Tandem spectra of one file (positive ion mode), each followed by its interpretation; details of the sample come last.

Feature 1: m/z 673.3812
673.3778(10000) (C32H58NaO13+ (precursor)) | 669.6337(416) | 529.3342(571) | 528.3350(728) | 527.9766(364) | 527.3136(2208) (C26H48NaO9+) | 504.2483(2338) | 503.2517(2598) | 501.2626(675) (C23H42NaO10+) | 447.1981(545) | 433.1771(545) | 405.1497(961) | 397.8315(1195) | 383.2578(493) | 382.2691(2104) | 381.2636(8779) | 380.2191(857) | 379.2503(519) (C22H35O5+) | 349.1676(545) (C19H25O6+) | 333.1247(545) | 323.1753(675) | 317.1194(1273) | 316.1104(1247) | 315.1054(7505) | 305.1348(493) | 295.1743(623) (C13H27O7+) | 269.1107(545) | 249.1171(987) | 225.0213(728) (C4H10NaO9+) | 211.1361(1247) | 182.9894(728) (C5H4NaO6+) | 169.0475(675) | 166.0444(675) | 153.1236(598) (C8H18NaO+) | 111.0431(805)
Annotation: Tentatively Rha-Rha-C10-C10, CCCCCCCC(CC(=O)O)OC(=O)CC(CCCCCCC)OC1OC(C)C(O)C(O)C1OC1OC(C)C(O)C(O)C1O or a related isomer (C32H58O13, [M+Na]+). Class: Fatty Acyls. Retention time: 287 s.
Ranked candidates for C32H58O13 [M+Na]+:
Rha-Rha-C10-C10, CCCCCCCC(CC(=O)O)OC(=O)CC(CCCCCCC)OC1OC(C)C(O)C(O)C1OC1OC(C)C(O)C(O)C1O 0.62
CCCCCCCC(CC(=O)O)OC(=O)CC(CCCCCCC)OC1OC(C)C(O)C(OC2OC(C)C(O)C(O)C2O)C1O 0.06
CCCCCCCC(CC(=O)O)OC(=O)CC(CCCCCCC)OC1(OC2OC(C)C(O)C(O)C2O)COC(C)C(O)C1O 0.05
CCCCCC(C)C(CC(=O)O)OC(=O)CC(OC1OC(C)C(O)C(O)C1OC1OC(C)C(O)C(O)C1O)C(C)CCCCC 0.04
none of these 0.23

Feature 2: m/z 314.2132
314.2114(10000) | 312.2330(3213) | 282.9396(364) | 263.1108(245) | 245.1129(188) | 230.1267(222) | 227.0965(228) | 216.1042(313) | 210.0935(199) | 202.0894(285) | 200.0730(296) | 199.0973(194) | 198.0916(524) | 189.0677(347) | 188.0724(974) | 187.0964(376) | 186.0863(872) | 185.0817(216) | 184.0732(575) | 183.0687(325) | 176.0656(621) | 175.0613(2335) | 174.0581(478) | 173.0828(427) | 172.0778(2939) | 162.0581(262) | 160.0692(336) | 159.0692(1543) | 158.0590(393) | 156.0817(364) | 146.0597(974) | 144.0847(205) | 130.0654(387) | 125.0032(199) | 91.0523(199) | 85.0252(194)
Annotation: Ion C20H28NO2+, likely [M+H]+ of C20H27NO2; structure open. Retention time: 289 s.

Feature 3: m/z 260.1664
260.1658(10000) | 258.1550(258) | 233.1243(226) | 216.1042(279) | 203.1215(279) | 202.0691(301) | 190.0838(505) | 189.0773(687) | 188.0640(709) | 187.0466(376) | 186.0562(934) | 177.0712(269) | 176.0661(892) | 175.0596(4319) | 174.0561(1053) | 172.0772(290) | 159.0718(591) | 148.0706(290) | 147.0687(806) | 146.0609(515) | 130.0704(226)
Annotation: Ion formula probably C16H22NO2+. A better scan would help confirm this. Retention time: 289 s.

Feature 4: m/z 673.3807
673.3762(10000) (C32H58NaO13+ (precursor)) | 569.2086(813) | 548.2668(1295) | 528.3129(1175) | 527.3141(1656) (C26H48NaO9+) | 505.2608(1085) | 504.2511(753) | 503.2531(4429) (C24H39O11+) | 502.2184(934) | 492.3681(663) | 475.2085(663) | 419.3979(783) | 395.2289(663) (C18H35O9+) | 382.2802(1235) | 381.2599(7378) | 357.1913(2350) | 349.0661(723) | 348.1378(813) | 335.1084(783) | 333.1188(2350) | 332.9881(844) | 316.1147(663) | 315.1084(6323) | 263.0487(753) | 247.1187(873) (C11H19O6+) | 245.0489(663) (C6H13O10+) | 227.0814(663) | 211.1330(783) (C12H19O3+) | 209.1061(753) | 203.0307(964) | 191.0076(663) | 189.0044(813) (C6H5O7+) | 177.0033(873) (C5H5O7+) | 171.1420(873) | 169.0472(693) (C6H10NaO4+) | 163.0679(783)
Annotation: Ion formula probably C32H58NaO13+. Retention time: 289 s.
Ranked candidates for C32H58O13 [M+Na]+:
Rha-Rha-C10-C10, CCCCCCCC(CC(=O)O)OC(=O)CC(CCCCCCC)OC1OC(C)C(O)C(O)C1OC1OC(C)C(O)C(O)C1O 0.39
CCCCCCCC(CC(=O)O)OC(=O)CC(CCCCCCC)OC1OC(C)C(O)C(OC2OC(C)C(O)C(O)C2O)C1O 0.04
none of these 0.57

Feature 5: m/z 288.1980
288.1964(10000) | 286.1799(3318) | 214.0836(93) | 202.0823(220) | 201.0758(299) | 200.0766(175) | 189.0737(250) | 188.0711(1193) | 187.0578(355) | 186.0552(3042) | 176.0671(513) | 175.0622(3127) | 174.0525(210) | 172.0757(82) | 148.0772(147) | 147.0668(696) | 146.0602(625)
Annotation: Reads as calcium adduct ion (CaC17H30N+). Retention time: 291 s.

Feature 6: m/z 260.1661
260.1647(10000) (C16H22NO2+ (precursor)) | 258.1404(303) | 202.0780(351) | 200.1075(230) | 190.0836(412) | 188.0692(1368) (C11H10NO2+) | 186.0519(1465) | 176.0716(1174) (C10H10NO2+) | 175.0622(5957) | 174.0476(412) | 159.0765(242) | 148.0705(230) | 147.0669(1199) | 146.0608(569) (C9H8NO+) | 133.0565(230)
Annotation: Ion C16H22NO2+, likely [M+H]+ of C16H21NO2; structure open. Retention time: 291 s.
Ranked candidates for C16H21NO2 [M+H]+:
2-heptyl-3-hydroxy-4(1H)-Quinolone, CCCCCCCc1nc2ccccc2c(O)c1O 0.25
none of these 0.75

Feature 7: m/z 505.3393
462.1584(829) | 451.1623(663) | 440.1420(552) | 439.1931(663) | 420.1812(1022) | 419.1830(635) | 399.1347(580) | 366.1568(663) | 328.0397(718) | 327.0707(580) | 315.1127(580) | 314.2082(884) | 311.0413(718) | 302.3014(718) | 263.1209(690) | 217.0983(663) | 202.1142(525) | 189.1445(746) | 181.1570(856) (C12H21O+) | 172.1272(663) | 171.1391(4585) (C10H19O2+) | 154.1310(2072) | 153.1263(10000) (C10H17O+) | 135.1197(4336) | 125.0957(856) (C8H13O+) | 116.0755(801) | 115.0751(690) (C6H11O2+) | 109.1036(1215) | 97.0698(746) | 95.0855(580) (C7H11+) | 93.0674(773)
Annotation: Tentatively Rha-C10-C10, CCCCCCCC(CC(=O)O)OC(=O)CC(CCCCCCC)OC1OC(C)C(O)C(O)C1O or a related isomer (C26H48O9, [M+H]+). A better scan would help confirm this. Retention time: 291 s.
Ranked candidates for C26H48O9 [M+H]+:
Rha-C10-C10, CCCCCCCC(CC(=O)O)OC(=O)CC(CCCCCCC)OC1OC(C)C(O)C(O)C1O 0.30
CCCCCCCCCCCC(CC(=O)OC(CCC)CC(=O)O)OC1OC(C)C(O)C(O)C1O 0.08
CCCCCCCCCCCC(CC(=O)O)OC(=O)CC(CCC)OC1OC(C)C(O)C(O)C1O 0.03
none of these 0.59

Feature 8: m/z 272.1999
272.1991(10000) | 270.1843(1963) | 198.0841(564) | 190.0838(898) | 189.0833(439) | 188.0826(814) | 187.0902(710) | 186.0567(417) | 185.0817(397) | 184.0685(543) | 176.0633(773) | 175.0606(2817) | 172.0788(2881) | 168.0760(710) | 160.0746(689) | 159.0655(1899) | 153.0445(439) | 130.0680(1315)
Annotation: Ion formula probably C18H26NO+. A better scan would help confirm this. Retention time: 293 s.

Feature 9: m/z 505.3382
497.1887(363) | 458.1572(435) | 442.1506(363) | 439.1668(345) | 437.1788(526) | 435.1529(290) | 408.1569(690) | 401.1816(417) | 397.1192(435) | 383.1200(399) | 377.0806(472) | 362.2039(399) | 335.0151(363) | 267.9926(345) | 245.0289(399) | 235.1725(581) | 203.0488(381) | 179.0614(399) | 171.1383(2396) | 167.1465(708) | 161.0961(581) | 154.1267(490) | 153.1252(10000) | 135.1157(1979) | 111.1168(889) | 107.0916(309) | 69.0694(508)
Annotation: [M+H]+ of C26H48O9; probably Rha-C10-C10, CCCCCCCC(CC(=O)O)OC(=O)CC(CCCCCCC)OC1OC(C)C(O)C(O)C1O or a near isomer. Some main peaks are unassigned, so the spectrum may be mixed. Retention time: 294 s.

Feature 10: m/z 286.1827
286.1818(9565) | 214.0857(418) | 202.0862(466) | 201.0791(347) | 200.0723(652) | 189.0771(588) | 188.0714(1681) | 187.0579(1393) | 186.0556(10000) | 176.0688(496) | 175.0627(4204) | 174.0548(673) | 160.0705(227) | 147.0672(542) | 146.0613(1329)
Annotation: Reads as calcium adduct ion (CaC15H29NNa+). Retention time: 295 s.

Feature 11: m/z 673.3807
673.3806(10000) (C32H58NaO13+ (precursor)) | 671.0100(403) | 669.4358(370) | 628.3681(392) | 577.7730(359) | 543.2675(392) | 537.2272(381) | 528.3348(471) | 527.3251(2478) | 504.2524(751) | 503.2497(1514) | 415.2450(392) | 410.1903(561) | 409.1701(392) | 383.2705(594) | 382.2672(2085) | 381.2626(8867) | 375.1776(359) | 365.2924(482) (C19H41O6+) | 357.1879(616) | 349.1589(695) | 333.1189(807) | 316.1104(1155) | 315.1051(8330) | 305.1298(572) | 276.1198(359) | 239.1287(370) (C13H19O4+) | 212.1313(370) | 211.1263(886) | 199.0276(359) | 177.0037(448) (C5H5O7+) | 171.0704(538) | 163.0275(359) | 158.9951(516) | 129.0568(1009) | 127.0427(403)
Annotation: Tentatively Rha-Rha-C10-C10, CCCCCCCC(CC(=O)O)OC(=O)CC(CCCCCCC)OC1OC(C)C(O)C(O)C1OC1OC(C)C(O)C(O)C1O or a related isomer (C32H58O13, [M+Na]+). Class: Fatty Acyls. Retention time: 297 s.
Ranked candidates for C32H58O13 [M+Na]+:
Rha-Rha-C10-C10, CCCCCCCC(CC(=O)O)OC(=O)CC(CCCCCCC)OC1OC(C)C(O)C(O)C1OC1OC(C)C(O)C(O)C1O 0.63
CCCCCCCC(CC(=O)O)OC(=O)CC(CCCCCCC)OC1OC(C)C(O)C(OC2OC(C)C(O)C(O)C2O)C1O 0.06
CCCCCCCC(CC(=O)O)OC(=O)CC(CCCCCCC)OC1(OC2OC(C)C(O)C(O)C2O)COC(C)C(O)C1O 0.05
CCCCCC(C)C(CC(=O)O)OC(=O)CC(OC1OC(C)C(O)C(O)C1OC1OC(C)C(O)C(O)C1O)C(C)CCCCC 0.04
none of these 0.22

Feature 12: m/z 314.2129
314.2147(6367) (C20H28NO2+ (precursor)) | 312.2318(10000) | 245.1085(361) | 242.1544(294) | 228.1386(440) (C15H18NO+) | 214.1196(526) | 202.0897(247) | 199.0961(510) | 198.0916(581) (C13H12NO+) | 189.0801(365) | 188.0694(1001) (C11H10NO2+) | 187.0925(247) | 186.0895(1174) (C12H12NO+) | 185.0847(345) | 184.0767(923) (C12H10NO+) | 176.0672(314) | 175.0608(2462) | 174.0591(738) | 173.0823(726) | 172.0758(2820) (C11H10NO+) | 163.0589(283) | 162.0521(271) | 160.0744(1154) | 159.0685(5522) | 158.0625(314) | 146.0586(1272) (C9H8NO+) | 131.0685(240) | 121.0517(228)
Annotation: Ion formula probably C20H28NO2+. Retention time: 298 s.
Ranked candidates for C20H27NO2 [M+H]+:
1-hydroxy-2-[(Z)-undec-4-enyl]quinolin-4-one, CCCCCCC=CCCCc1cc(=O)c2ccccc2n1O 0.07
1-methoxy-3-methyl-2-[(E)-non-2-enyl]quinolin-4-one, CCCCCCC=CCc1c(C)c(=O)c2ccccc2n1OC 0.05
none of these 0.88

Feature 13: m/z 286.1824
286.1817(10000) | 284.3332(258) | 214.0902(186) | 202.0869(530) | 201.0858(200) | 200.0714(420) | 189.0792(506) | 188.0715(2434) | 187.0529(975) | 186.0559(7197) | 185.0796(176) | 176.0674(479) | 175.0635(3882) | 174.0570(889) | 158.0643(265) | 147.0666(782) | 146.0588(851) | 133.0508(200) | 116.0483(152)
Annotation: Reads as calcium adduct ion (CaC15H29NNa+). Retention time: 299 s.

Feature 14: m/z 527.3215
527.3179(10000) (C26H48NaO9+ (precursor)) | 525.2906(609) | 457.2357(445) (C21H38NaO9+) | 442.2184(562) | 435.2552(421) | 433.2568(468) | 409.1884(562) | 389.1830(445) | 382.2582(1100) | 381.2583(3818) (C20H38NaO5+) | 378.2828(539) | 372.1783(750) | 358.8279(492) | 358.1925(1499) | 357.1892(4543) | 341.1452(515) | 331.1419(515) (C15H23O8+) | 316.1667(609) | 298.2266(539) | 286.1873(586) | 278.1252(703) | 277.0951(539) | 263.0285(890) | 259.0739(445) | 245.0693(468) | 237.1221(703) | 222.1145(750) | 214.0947(679) | 212.1152(703) | 211.1315(4121) | 187.0542(609) | 183.0930(445) | 171.0090(679) | 170.1515(562) | 163.0519(773)
Annotation: Tentatively Rha-C10-C10, CCCCCCCC(CC(=O)O)OC(=O)CC(CCCCCCC)OC1OC(C)C(O)C(O)C1O or a related isomer (C26H48O9, [M+Na]+). Retention time: 299 s.
Ranked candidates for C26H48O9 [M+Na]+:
Rha-C10-C10, CCCCCCCC(CC(=O)O)OC(=O)CC(CCCCCCC)OC1OC(C)C(O)C(O)C1O 0.45
none of these 0.55

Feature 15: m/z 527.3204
527.3205(7065) (C26H48NaO9+ (precursor)) | 525.2903(575) | 460.1295(417) | 439.2208(476) | 434.1858(595) | 419.1825(397) | 391.1721(695) | 382.2658(1469) | 381.2620(9585) (C20H38NaO5+) | 380.2439(595) | 358.1881(814) | 357.1871(4226) | 349.1500(575) | 329.1635(615) | 305.1347(496) | 301.2059(695) | 281.1309(397) | 280.9813(417) | 268.0869(674) | 267.1484(417) | 261.9854(496) | 251.1331(575) | 227.1009(496) | 221.1086(436) | 212.1333(1349) | 211.1309(10000) | 205.0887(774) | 193.1279(555) | 189.0835(714) | 187.0512(555) | 177.0035(476) (C5H5O7+) | 169.0557(516) | 165.1011(555) | 153.1315(536) | 137.1352(536) | 85.0312(1428)
Annotation: [M+Na]+ of C26H48O9; probably Rha-C10-C10, CCCCCCCC(CC(=O)O)OC(=O)CC(CCCCCCC)OC1OC(C)C(O)C(O)C1O or a near isomer. Class: Fatty Acyls. Retention time: 301 s.
Ranked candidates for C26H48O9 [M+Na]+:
Rha-C10-C10, CCCCCCCC(CC(=O)O)OC(=O)CC(CCCCCCC)OC1OC(C)C(O)C(O)C1O 0.75
none of these 0.25

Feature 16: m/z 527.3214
527.3178(10000) (C26H48NaO9+ (precursor)) | 496.2373(306) | 485.7997(322) | 433.2366(383) (C19H38NaO9+) | 419.1816(490) | 416.2583(291) | 401.1564(306) | 391.1594(306) | 382.2602(597) | 381.2601(5117) (C20H38NaO5+) | 379.2509(444) | 370.1200(322) | 359.1834(414) | 358.7879(337) | 358.1782(766) | 357.1896(5068) | 317.1192(475) (C12H22NaO8+) | 306.1263(383) | 299.1076(322) (C12H20NaO7+) | 288.1205(398) | 270.1886(429) | 265.9620(444) | 245.1040(674) (C11H17O6+) | 221.0327(414) | 212.1329(567) | 211.1301(4978) (C10H20NaO3+) | 207.0192(965) | 203.0853(551) | 193.0836(337) | 187.0575(1087) (C6H12NaO5+) | 185.0732(367) | 172.0774(322) | 169.0500(812) (C8H9O4+) | 158.9996(367) | 143.0036(536) | 112.9926(505)
Annotation: [M+Na]+ of C26H48O9; probably Rha-C10-C10, CCCCCCCC(CC(=O)O)OC(=O)CC(CCCCCCC)OC1OC(C)C(O)C(O)C1O or a near isomer. Class: Fatty Acyls. Retention time: 303 s.
Ranked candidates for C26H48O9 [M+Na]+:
Rha-C10-C10, CCCCCCCC(CC(=O)O)OC(=O)CC(CCCCCCC)OC1OC(C)C(O)C(O)C1O 0.76
none of these 0.24

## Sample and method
Sample origin: Pseudomonas aeruginosa
Acquired on: microTOF LC
Run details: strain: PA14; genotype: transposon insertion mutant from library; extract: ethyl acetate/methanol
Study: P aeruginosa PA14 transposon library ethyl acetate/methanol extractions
Tags: proteomics
